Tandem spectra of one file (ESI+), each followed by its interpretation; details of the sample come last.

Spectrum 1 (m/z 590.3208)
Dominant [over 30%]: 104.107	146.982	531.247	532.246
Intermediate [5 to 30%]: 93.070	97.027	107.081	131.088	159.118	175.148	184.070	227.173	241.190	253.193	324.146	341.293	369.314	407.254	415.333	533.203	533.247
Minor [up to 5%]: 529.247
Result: A weak lead: LPC 22:6, C30H50NO7P, [M+Na]+. Confidence 0.59. It comes off at 205 s.
Peak assignments: 93.070: C7H9+; 97.027: C3H6NaO2+; 104.107: C5H14NO+; 146.982: C2H5NaO4P+; 175.148: C13H19+; 531.247: C27H41NaO7P+ (loss of C3H9N)

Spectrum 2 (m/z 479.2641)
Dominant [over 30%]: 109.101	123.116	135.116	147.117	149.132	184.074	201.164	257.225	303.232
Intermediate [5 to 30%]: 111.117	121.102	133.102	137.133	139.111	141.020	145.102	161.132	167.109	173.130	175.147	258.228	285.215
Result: Mass differences fit C6H8O6 to 303.232. Fragments with one fitting formula: 161.132 C12H17+, 149.132 C11H17+, 137.133 C10H17+, 135.116 C10H15+, 123.116 C9H15+, 121.102 C9H13+, 111.117 C8H15+, 109.101 C8H13+. It comes off at 206 s.

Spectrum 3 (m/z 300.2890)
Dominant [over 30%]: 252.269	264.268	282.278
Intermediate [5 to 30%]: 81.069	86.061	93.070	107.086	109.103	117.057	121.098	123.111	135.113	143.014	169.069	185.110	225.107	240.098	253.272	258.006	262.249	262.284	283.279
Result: A weak lead: SPB 18:1;O2, C18H37NO2, [M+H]+. Confidence 0.58. It comes off at 208 s.
Peak assignments: 81.069: C6H9+; 86.061: C4H8NO+; 93.070: C7H9+; 107.086: C8H11+; 252.269: C17H34N+ (loss of CH4O2); 264.268: C18H34N+ (loss of 2 H2O); 282.278: C18H36NO+ (loss of H2O)

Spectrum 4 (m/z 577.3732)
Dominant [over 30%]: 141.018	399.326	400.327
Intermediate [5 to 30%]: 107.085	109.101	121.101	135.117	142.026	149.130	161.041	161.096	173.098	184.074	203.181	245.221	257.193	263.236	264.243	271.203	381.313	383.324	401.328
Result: Ion formula probably C33H53O8+. This scan alone may not settle the call. Confidence 0.90. It comes off at 211 s.
Peak assignments: 107.085: C8H11+; 109.101: C8H13+; 121.101: C9H13+; 135.117: C10H15+; 141.018: C6H5O4+; 142.026: C6H6O4+•; 161.096: C11H13O+; 263.236: C18H31O+; 399.326: C27H43O2+
Candidates for C33H52O8 [M+H]+, with the chance of each: 1-Hydroxyvitamin D3 3-glucopyranoside, C=C1C(=CC=C2CCCC3(C)C2CCC3C(C)CCCC(C)C)CC(OC2OC(C(=O)O)C(O)C(O)C2O)CC1O, p=0.12; something else, p=0.88

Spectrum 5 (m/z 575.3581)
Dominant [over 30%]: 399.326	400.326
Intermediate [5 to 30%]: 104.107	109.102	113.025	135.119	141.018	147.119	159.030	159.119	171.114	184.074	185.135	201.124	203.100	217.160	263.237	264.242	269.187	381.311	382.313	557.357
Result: Ion formula probably C33H51O8+. This scan alone may not settle the call. Confidence 0.81. It comes off at 212 s.
Peak assignments: 141.018: C6H5O4+; 184.074: C9H12O4+•; 263.237: C18H31O+; 399.326: C27H43O2+

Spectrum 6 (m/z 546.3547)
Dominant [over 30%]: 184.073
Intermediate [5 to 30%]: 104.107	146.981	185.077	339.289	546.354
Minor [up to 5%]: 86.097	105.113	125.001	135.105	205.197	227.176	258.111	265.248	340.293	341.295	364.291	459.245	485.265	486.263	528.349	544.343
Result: Probably LPC 20:3, C28H52NO7P, as [M+H]+. This scan alone may not settle the call. Confidence 0.71. It comes off at 219 s.
Peak assignments: 86.097: C5H12N+; 104.107: C5H14NO+; 184.073: C5H15NO4P+; 339.289: C21H39O3+; 546.354: C28H53NO7P+ precursor

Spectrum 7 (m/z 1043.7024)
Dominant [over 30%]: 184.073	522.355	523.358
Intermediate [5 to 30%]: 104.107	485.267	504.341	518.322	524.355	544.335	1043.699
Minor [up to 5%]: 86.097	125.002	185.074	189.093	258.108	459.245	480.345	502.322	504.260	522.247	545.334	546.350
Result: Composition C52H105N2O14P2+; not identified further. Much of the strong signal is not assigned to this ion. It comes off at 228 s.

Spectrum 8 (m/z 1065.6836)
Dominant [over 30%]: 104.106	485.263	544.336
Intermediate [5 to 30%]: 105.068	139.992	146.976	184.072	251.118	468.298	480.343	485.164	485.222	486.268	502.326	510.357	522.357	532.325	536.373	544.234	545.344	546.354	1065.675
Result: Composition C52H104N2NaO14P2+; not identified further. This scan alone may not settle the call. Much of the strong signal is not assigned to this ion. It comes off at 228 s.

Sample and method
Sample origin: Mus musculus
Acquired on: impact
Genotype: ApoE knockout
Material: feces
Study: ApoE-Knockout Mice Hypoxia Antibiotics
